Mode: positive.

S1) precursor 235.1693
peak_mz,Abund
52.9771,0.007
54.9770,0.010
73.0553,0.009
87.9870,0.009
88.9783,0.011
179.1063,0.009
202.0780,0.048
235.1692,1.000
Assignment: Best ion formula, uncertain: C15H23O2+. RT = 25.5 min Energy setting: 23.

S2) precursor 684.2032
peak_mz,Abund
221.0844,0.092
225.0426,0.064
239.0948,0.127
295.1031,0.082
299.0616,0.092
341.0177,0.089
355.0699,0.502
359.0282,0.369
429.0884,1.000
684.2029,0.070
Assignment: Likely siloxane background ion. RT = 25.6 min Energy setting: 23.

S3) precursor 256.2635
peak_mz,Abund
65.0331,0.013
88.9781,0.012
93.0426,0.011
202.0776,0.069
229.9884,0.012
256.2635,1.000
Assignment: Best ion formula, uncertain: C16H34NO+. RT = 25.6 min Energy setting: 23.

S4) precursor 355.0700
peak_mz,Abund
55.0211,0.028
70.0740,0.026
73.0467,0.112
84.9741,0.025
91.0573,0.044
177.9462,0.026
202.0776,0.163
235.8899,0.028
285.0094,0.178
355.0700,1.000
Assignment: Likely siloxane background ion. RT = 25.5 min Energy setting: 23.

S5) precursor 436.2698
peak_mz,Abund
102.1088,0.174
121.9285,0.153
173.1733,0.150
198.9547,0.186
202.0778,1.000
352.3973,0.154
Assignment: Best ion formula, uncertain: C24H38NO6+. This scan alone may not settle the call. RT = 25.8 min Energy setting: 23.

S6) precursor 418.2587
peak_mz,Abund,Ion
202.0776,1.000,
203.0847,0.168,C16H11+
215.0419,0.172,
303.9858,0.151,
359.9458,0.197,
Assignment: Best ion formula, uncertain: C24H36NO5+. This ion alone may not settle the call. RT = 25.8 min Energy setting: 23.

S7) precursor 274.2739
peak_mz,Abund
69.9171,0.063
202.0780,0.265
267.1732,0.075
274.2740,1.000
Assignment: Best ion formula, uncertain: C16H36NO2+. RT = 25.7 min Energy setting: 23.

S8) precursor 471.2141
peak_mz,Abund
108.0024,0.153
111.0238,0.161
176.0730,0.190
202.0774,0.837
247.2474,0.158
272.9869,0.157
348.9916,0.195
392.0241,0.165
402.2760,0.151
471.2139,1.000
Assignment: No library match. Candidate ion formulas, none certain: C31H32FOS+ (41% of fragment height). RT = 25.8 min Energy setting: 23.

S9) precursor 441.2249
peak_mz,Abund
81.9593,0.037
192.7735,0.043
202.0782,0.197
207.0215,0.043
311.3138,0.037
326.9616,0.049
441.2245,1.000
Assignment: Best ion formula, uncertain: C24H34NaO6+. RT = 25.6 min Energy setting: 23.

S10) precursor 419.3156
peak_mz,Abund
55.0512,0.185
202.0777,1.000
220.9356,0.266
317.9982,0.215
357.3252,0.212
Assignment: Best ion formula, uncertain: C26H43O4+. The spectrum may be mixed. RT = 25.8 min Energy setting: 23.

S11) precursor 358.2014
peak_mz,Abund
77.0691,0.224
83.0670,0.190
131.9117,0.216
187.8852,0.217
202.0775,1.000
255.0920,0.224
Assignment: Best ion formula, uncertain: C21H28NO4+. This ion alone may not settle the call. Much of the strong signal is not assigned to this ion. RT = 25.5 min Energy setting: 23.

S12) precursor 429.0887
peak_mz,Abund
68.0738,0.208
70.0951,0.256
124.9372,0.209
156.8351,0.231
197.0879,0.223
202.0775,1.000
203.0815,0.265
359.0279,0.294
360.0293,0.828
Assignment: Likely siloxane background ion. This scan alone may not settle the call. RT = 25.8 min Energy setting: 23.

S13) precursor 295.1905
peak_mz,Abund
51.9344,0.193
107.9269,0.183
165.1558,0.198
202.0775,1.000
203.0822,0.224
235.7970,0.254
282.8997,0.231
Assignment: Best ion formula, uncertain: C17H27O4+. This scan alone may not settle the call. Much of the strong signal is not assigned to this ion. RT = 25.6 min Energy setting: 23.

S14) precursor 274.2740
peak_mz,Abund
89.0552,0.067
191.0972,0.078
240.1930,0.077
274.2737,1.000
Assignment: Best ion formula, uncertain: C16H36NO2+. RT = 25.5 min Energy setting: 23.

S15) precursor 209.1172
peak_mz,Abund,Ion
85.9809,0.036,
100.9884,0.041,
135.0803,0.737,C9H11O+
202.0781,0.185,
203.0831,0.054,
209.1172,1.000,C12H17O3+ precursor
Assignment: C12H17O3+; most likely C12H16O3 as [M+H]+. No structure assigned. RT = 25.8 min Energy setting: 23.

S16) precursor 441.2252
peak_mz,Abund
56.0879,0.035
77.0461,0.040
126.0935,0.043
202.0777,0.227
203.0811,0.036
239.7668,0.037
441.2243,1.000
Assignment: Best ion formula, uncertain: C24H34NaO6+. This ion alone may not settle the call. RT = 25.8 min Energy setting: 23.

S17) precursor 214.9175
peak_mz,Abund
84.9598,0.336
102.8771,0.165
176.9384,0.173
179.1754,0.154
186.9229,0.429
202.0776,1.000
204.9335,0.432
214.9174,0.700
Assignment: Likely inorganic or metal-containing ion. This scan alone may not settle the call. RT = 25.6 min Energy setting: 23.

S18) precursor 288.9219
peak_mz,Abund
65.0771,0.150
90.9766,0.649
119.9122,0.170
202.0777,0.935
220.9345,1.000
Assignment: Likely inorganic or metal-containing ion. RT = 25.6 min Energy setting: 23.

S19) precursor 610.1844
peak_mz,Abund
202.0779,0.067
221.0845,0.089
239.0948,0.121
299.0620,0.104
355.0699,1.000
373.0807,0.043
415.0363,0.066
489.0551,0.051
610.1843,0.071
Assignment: Likely siloxane background ion. RT = 25.6 min Energy setting: 23.

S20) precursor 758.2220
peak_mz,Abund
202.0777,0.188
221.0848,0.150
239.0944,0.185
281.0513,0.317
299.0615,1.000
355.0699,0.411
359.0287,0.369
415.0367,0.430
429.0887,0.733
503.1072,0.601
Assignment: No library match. No confident formula. RT = 25.5 min Energy setting: 23.

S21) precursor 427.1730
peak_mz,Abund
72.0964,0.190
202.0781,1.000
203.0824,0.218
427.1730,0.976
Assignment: Best ion formula, uncertain: C22H28NaO7+. RT = 25.8 min Energy setting: 23.

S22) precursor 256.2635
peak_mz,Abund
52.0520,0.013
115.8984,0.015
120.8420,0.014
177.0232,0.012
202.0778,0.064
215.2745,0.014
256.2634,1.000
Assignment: Best ion formula, uncertain: C16H34NO+. This ion alone may not settle the call. RT = 25.8 min Energy setting: 23.

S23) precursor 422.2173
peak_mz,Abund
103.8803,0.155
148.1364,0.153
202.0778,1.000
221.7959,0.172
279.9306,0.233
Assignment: Best ion formula, uncertain: C22H32NO7+. RT = 25.7 min Energy setting: 23.

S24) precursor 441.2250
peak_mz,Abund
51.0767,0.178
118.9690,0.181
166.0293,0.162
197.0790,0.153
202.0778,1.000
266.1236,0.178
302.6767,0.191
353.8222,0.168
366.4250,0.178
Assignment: Best ion formula, uncertain: C24H34NaO6+. This ion alone may not settle the call. Much of the strong signal is not assigned to this ion. RT = 25.6 min Energy setting: 23.

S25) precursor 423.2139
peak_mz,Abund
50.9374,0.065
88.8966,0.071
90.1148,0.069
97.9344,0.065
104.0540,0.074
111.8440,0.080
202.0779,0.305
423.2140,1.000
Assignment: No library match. Candidate ion formulas, none certain: C24H32NaO5+ (26% of fragment height). RT = 25.6 min Energy setting: 23.

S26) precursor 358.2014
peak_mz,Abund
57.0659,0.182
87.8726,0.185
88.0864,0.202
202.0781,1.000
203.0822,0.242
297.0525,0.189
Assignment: Best ion formula, uncertain: C21H28NO4+. This scan alone may not settle the call. Much of the strong signal is not assigned to this ion. RT = 25.7 min Energy setting: 23.

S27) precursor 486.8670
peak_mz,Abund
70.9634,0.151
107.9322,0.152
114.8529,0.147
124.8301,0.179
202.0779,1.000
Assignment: Likely inorganic or metal-containing ion. RT = 25.6 min Energy setting: 23.

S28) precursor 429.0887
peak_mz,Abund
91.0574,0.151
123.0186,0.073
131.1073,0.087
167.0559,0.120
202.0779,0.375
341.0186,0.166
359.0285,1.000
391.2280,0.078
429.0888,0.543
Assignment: Likely siloxane background ion. RT = 25.5 min Energy setting: 23.

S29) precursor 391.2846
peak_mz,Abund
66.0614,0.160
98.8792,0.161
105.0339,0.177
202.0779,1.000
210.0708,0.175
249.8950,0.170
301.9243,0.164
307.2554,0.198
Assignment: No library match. Candidate ion formulas, none certain: C24H39O4+ (36% of fragment height). RT = 25.8 min Energy setting: 23.

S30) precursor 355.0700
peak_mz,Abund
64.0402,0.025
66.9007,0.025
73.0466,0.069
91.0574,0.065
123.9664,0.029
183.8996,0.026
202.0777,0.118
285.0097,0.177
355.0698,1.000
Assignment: Likely siloxane background ion. RT = 25.7 min Energy setting: 23.

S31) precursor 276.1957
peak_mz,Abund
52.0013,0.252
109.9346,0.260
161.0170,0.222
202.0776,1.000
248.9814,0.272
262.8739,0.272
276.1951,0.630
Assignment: Best ion formula, uncertain: C17H26NO2+. Much of the strong signal is not assigned to this ion. RT = 25.5 min Energy setting: 23.

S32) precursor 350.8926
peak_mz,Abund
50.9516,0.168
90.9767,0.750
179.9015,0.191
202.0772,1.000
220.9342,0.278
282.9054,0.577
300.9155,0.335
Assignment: Likely inorganic or metal-containing ion. RT = 25.6 min Energy setting: 23.

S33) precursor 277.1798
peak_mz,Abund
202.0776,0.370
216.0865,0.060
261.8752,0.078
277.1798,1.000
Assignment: Best ion formula, uncertain: C17H25O3+. RT = 25.7 min Energy setting: 23.

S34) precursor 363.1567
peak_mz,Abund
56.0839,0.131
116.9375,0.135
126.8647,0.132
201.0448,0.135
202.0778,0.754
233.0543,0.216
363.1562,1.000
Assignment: Best ion formula, uncertain: C21H24NaO4+. This ion alone may not settle the call. Much of the strong signal is not assigned to this ion. RT = 25.8 min Energy setting: 23.

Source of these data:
Species: Homo sapiens
Mass spectrometer: Thermo Orbitrap Exploris 240
Strain: HFF-hTERT fibroblasts
Material: cultured fibroblast cells
Treatment: HCMV infection (TB40/E-GFP)
Time: 24 hours post infection
Sample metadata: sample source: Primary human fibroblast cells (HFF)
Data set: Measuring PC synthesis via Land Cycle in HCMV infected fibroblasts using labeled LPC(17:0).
